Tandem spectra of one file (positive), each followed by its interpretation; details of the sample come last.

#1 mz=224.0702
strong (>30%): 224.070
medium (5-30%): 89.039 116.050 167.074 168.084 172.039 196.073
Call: Composition C14H10NO2+; not identified further. This ion alone may not settle the call. RT = 398 s

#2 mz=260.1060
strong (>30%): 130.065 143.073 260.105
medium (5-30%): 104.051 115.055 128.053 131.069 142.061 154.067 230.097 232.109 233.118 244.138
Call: Likely formula C18H13NO ([M+H]+, ion C18H14NO+). A better scan would help confirm this. Estimated probability 0.88. RT = 398 s.
Peaks: 115.055 C9H7+; 130.065 C9H8N+; 143.073 C10H9N+•; 260.105 C18H14NO+ (precursor)

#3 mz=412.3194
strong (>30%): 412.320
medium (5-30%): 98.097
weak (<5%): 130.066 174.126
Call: Ion formula probably C27H42NO2+. Estimated probability 0.90. RT = 411 s.
Peaks: 98.097 C6H12N+; 412.320 C27H42NO2+ (precursor)

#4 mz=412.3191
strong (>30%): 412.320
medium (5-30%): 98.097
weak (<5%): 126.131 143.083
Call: Composition C27H42NO2+; not identified further. A better scan would help confirm this. Estimated probability 0.98. RT = 414 s.
Peaks: 98.097 C6H12N+; 412.320 C27H42NO2+ (precursor)

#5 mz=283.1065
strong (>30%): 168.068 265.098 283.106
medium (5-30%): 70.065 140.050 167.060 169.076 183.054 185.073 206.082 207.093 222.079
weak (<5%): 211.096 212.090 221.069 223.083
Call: By mass alone: 169.076 C11H9N2+, 70.065 C4H8N+. Possible markers: 70.065 (proline immonium). RT = 414 s

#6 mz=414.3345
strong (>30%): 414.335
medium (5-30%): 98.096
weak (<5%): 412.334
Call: Composition C27H44NO2+; not identified further. A better scan would help confirm this. Estimated probability 0.93. RT = 415 s.
Ranked candidates for C27H43NO2 [M+H]+: Veralkamine, CC1CCC(C(C)C2(C)C3=CCC4C(CC=C5CC(O)CCC54C)C3CC2O)NC1 (0.27); Ziebeimine, CC1CCC2C(C)C3=C(CN2C1)C1CC2C(CC(O)C4CC(O)CCC42C)C1CC3 (0.17); CC1CCC2C(C)C3C(CC4C5CC=C6CC(O)CCC6(C)C5CCC43C)ON2C1 (0.04); other (0.52)
Peaks: 98.096 C6H12N+; 414.335 C27H44NO2+ (precursor)

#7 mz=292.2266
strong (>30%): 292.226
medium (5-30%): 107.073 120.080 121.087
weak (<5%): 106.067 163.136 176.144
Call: Ion formula probably C18H30NO2+. Estimated probability 0.88. RT = 416 s.
Ranked candidates: 12-(1-methylpyridin-1-ium-2-yl)dodecanoic acid, C[n+]1ccccc1CCCCCCCCCCCC(=O)O as [M]+ (0.06); Cc1cccc(CCCCCCCCCCCC(=O)O)n1 as [M+H]+ (in silico) (0.05); other (0.89)
Peaks: 107.073 C7H9N+•; 120.080 C8H10N+; 163.136 C11H17N+•; 292.226 C18H30NO2+ (precursor)

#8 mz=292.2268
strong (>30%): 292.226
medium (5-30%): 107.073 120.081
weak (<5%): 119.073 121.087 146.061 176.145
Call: Ion formula probably C18H30NO2+. Estimated probability 0.88. RT = 417 s.
Ranked candidates: 12-(1-methylpyridin-1-ium-2-yl)dodecanoic acid, C[n+]1ccccc1CCCCCCCCCCCC(=O)O as [M]+ (0.06); Cc1cccc(CCCCCCCCCCCC(=O)O)n1 as [M+H]+ (in silico) (0.05); other (0.89)
Peaks: 107.073 C7H9N+•; 119.073 C8H9N+•; 120.081 C8H10N+; 292.226 C18H30NO2+ (precursor)

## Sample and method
Acquired on: ESI-qQTOF Impact II
Sample: method: positive mode UPLC-MS/MS; extract: ethyl acetate crude extract; medium: A1 medium; run type: medium control
Dataset: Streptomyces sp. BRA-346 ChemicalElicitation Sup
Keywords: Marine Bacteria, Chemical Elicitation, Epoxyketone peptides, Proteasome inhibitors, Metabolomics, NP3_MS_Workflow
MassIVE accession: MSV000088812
